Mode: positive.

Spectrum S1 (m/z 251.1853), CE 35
57.0337 17 C3H5O+ (C9H22O4 lost)
59.0495 100 C3H7O+ (C9H20O4 lost)
74.0291 5
109.8715 5
169.9593 5
238.9155 4
Result: Tentatively Tetrapropylene glycol, CC(O)COC(C)COC(C)COC(C)CO (C12H26O5, [M+H]+). Class: Organooxygen compounds. Confidence 0.65. Eluted at 4.3 min.
Possible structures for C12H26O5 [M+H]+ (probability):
Tetrapropylene glycol, CC(O)COC(C)COC(C)COC(C)CO: 0.65
CC(O)COC(C)COCC(C)OCC(C)O: 0.04
not listed: 0.31

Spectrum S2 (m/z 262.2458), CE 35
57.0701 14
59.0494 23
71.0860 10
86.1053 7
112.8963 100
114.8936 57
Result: Ion formula C15H33O3+; adduct and structure open. The selected precursor is its M+1 isotope peak. Eluted at 4.3 min.

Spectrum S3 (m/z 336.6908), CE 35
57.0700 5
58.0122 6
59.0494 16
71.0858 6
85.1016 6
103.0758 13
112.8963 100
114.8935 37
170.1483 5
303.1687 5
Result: Reads as inorganic or metal-containing ion. Confidence 0.80. Eluted at 4.3 min.

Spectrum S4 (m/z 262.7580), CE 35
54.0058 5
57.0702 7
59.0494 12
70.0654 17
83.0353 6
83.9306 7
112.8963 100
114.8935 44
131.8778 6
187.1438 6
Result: Unassigned. The spectrum may be mixed. Eluted at 4.3 min.

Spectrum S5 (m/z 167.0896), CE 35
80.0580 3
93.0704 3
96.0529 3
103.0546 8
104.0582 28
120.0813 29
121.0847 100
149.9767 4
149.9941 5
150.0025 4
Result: Ion formula C9H12NO2+; adduct and structure open. The selected precursor is its M+1 isotope peak. Eluted at 4.3 min.

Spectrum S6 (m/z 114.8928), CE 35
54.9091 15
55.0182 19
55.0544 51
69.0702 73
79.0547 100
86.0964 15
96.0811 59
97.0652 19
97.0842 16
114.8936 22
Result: Unknown. Eluted at 4.3 min.

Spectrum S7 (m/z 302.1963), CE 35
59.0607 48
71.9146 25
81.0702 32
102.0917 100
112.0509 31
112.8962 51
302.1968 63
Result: Tentative composition C15H28NO5+. A better scan would help confirm this. Eluted at 4.3 min.

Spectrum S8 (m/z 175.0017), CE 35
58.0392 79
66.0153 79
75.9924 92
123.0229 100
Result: Tentative composition C5H4KN4O+. This ion alone may not settle the call. Much of the strong signal is not assigned to this ion. The spectrum may be mixed. Eluted at 4.3 min.

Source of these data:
Organism: Vibrio cholerae
Mass spectrometer: Thermo Fusion Orbitrap
Sample metadata: material: bacterial cells; strain: N16961 background; method: hilic pos; sample source: Bacterial origin; factor: mutanat
Study: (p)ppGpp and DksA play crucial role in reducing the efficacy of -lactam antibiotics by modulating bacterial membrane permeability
